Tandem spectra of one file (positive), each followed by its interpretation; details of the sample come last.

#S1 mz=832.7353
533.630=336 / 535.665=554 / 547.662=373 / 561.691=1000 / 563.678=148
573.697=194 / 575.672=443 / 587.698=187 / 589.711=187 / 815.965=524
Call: The ion is C52H98NO6+. A better scan would help confirm this. Retention time: 4187 s.

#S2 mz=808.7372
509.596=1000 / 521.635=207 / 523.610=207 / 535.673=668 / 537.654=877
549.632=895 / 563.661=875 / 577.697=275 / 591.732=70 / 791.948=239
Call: Best ion formula, uncertain: C50H98NO6+. Retention time: 4212 s.

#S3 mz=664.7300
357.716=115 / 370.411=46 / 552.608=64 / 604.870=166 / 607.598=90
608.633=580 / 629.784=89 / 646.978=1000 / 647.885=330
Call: Reads as inorganic or metal-containing ion. (p = 0.65). Retention time: 4258 s.

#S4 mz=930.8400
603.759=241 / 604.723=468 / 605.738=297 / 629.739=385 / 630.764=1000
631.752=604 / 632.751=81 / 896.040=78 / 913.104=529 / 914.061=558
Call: Best ion formula, uncertain: C59H110NO6+. What was isolated is the M+2 isotope of that ion. Retention time: 4292 s.

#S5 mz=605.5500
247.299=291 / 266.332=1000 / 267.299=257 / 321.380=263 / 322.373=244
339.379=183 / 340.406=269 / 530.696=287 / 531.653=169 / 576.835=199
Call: Best ion formula, uncertain: C39H73O4+. Retention time: 4297 s.

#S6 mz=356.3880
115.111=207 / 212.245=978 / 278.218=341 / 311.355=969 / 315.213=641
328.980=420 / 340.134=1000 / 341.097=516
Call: Best ion formula, uncertain: C23H50NO+. Retention time: 4357 s.

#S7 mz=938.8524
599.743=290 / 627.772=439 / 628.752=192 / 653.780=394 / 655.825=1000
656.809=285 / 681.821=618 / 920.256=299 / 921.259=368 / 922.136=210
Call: Best ion formula, uncertain: C61H112NO5+. A better scan would help confirm this. Retention time: 4367 s.

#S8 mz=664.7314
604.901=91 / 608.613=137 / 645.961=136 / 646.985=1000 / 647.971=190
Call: Reads as inorganic or metal-containing ion. (p = 0.80). Retention time: 4379 s.

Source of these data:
Species: Homo sapiens
MS platform: LTQ Orbitrap Velos
Preparation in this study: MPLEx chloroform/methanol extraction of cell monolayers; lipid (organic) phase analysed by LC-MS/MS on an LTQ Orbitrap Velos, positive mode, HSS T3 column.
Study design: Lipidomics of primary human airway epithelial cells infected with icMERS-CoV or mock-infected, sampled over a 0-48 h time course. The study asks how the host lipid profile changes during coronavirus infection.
Material: primary human airway epithelial cells
Time: 36 h
Treatment: mock infection
Method: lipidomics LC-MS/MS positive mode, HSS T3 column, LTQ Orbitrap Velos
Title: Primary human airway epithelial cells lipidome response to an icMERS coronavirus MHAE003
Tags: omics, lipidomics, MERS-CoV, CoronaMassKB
